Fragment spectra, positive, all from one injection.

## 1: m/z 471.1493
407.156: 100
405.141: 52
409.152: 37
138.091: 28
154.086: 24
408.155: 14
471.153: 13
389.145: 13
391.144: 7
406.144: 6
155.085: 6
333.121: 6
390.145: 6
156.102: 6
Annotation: Low-mass fragments fit 156.102 C8H14NO2+, 155.085 C12H11+. No confident formula. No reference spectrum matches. RT = 2.6 min

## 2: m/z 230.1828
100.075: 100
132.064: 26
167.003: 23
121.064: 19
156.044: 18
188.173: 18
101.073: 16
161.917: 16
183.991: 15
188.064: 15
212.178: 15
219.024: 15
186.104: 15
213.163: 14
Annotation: Mass differences fit C2H2O to 188.173. No confident formula. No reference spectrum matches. RT = 0.6 min

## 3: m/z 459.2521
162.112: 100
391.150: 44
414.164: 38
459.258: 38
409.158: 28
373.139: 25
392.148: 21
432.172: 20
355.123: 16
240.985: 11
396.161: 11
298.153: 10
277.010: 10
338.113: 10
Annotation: No confident formula. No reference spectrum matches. RT = 5.1 min

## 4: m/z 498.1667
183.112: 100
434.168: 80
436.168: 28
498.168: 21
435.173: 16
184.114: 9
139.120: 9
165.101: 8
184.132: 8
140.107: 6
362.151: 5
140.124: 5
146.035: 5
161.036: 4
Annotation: Candidate ion formulas, none certain: C25H25FN3O7+ 0.17. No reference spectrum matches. RT = 3.1 min

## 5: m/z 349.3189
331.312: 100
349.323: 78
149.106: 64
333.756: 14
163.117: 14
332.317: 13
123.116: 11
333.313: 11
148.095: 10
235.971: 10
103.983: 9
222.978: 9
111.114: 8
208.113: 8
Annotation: Low-mass fragments fit 123.116 C9H15+. No confident formula. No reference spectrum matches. RT = 7.1 min

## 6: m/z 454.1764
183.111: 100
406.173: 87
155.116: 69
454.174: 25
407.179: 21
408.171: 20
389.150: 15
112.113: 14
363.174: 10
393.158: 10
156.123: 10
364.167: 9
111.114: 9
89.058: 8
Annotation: Mass differences fit CH2O2 to 408.171, CH4S to 406.173. Low-mass fragments fit 112.113 C7H14N+. No confident formula. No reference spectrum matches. RT = 3.9 min

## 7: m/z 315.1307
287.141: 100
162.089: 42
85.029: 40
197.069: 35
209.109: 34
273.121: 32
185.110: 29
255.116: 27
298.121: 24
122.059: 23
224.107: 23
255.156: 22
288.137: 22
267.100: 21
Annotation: Low-mass fragments fit 85.029 C4H5O2+. No confident formula. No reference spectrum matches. RT = 4.2 min

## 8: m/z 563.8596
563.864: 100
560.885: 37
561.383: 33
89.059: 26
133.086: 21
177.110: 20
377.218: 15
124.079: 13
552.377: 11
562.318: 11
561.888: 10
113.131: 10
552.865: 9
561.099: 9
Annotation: Low-mass fragments fit 133.086 C6H13O3+, 89.059 C4H9O2+. Commonly read as 133.086 (polyethylene glycol unit), 89.059 (polyethylene glycol unit), though other structures fit. No confident formula. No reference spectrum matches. RT = 6.8 min

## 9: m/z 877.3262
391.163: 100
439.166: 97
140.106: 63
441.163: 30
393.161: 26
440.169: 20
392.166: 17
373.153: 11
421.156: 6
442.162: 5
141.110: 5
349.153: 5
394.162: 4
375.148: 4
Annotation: Tentative composition C36H63Cl2N4O12S2+. RT = 3.8 min.
Peak assignments: 140.106 C8H14NO+

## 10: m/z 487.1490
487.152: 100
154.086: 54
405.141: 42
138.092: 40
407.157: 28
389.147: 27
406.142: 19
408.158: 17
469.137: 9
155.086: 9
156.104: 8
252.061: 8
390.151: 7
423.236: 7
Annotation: Mass differences fit H2O to 469.137. Low-mass fragments fit 155.086 C12H11+, 138.092 C8H12NO+. Candidate ion formulas, none certain: C27H23N2O7+ 0.25; C19H27N4O9S+ 0.14. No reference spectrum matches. RT = 2.7 min

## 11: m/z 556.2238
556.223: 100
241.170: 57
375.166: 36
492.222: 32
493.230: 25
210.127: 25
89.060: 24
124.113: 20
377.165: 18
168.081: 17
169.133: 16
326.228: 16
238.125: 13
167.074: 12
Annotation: Low-mass fragments fit 89.060 C4H9O2+. Commonly read as 89.060 (polyethylene glycol unit), though other structures fit. No confident formula. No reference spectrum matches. RT = 3.9 min

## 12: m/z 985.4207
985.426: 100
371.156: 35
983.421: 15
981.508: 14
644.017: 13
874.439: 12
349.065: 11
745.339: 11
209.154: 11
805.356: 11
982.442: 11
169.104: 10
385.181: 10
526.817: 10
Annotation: Mass differences fit C6H12O6 to 805.356. No confident formula. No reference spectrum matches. RT = 5.9 min

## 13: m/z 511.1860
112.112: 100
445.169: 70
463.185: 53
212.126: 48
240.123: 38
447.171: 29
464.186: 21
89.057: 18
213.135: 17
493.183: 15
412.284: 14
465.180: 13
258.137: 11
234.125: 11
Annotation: Mass differences fit CH2O2 to 465.180, CH2O2 + H2O to 447.171. Low-mass fragments fit 112.112 C7H14N+. No confident formula. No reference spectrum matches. RT = 4.0 min

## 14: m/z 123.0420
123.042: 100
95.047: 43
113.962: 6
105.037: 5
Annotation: Likely formula C5H8O2 ([M+Na]+, ion C5H8NaO2+). RT = 0.6 min.
Peak assignments: 95.047 C4H8NaO+; 123.042 precursor
Possible structures for C5H8O2 [M+Na]+ (probability): 4-Oxopentanal, CC(=O)CCC=O (0.15); other (0.85)

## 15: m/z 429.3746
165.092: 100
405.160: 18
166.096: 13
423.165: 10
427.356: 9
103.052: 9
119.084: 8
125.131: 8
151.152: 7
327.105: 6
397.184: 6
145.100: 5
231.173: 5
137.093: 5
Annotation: Tentative composition C29H49O2+. This scan alone may not settle the call. RT = 5.5 min.
Peak assignments: 119.084 C9H11+; 125.131 C9H17+; 165.092 C10H13O2+; 231.173 C16H23O+

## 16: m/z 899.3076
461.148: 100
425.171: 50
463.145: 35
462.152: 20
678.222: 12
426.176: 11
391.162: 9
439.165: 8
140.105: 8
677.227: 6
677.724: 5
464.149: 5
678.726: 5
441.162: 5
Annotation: Likely formula C18H31ClN2O6S ([2M+Na]+, ion C36H62Cl2N4NaO12S2+). Class: Carboxylic acids and derivatives. This ion alone may not settle the call. RT = 3.8 min.
Peak assignments: 140.105 C6H15NNaO+

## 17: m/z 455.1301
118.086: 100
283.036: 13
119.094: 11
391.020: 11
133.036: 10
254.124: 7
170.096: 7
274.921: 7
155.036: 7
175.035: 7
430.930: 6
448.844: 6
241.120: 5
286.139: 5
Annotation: Low-mass fragments fit 170.096 C12H12N+, 118.086 C5H12NO2+. No confident formula. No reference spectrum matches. RT = 2.1 min

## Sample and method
Source: Homo sapiens
Acquired on: maXis
Study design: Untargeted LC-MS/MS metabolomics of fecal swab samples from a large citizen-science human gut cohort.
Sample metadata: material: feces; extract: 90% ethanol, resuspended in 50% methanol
Dataset: AmericanGut3K dataset
Accession: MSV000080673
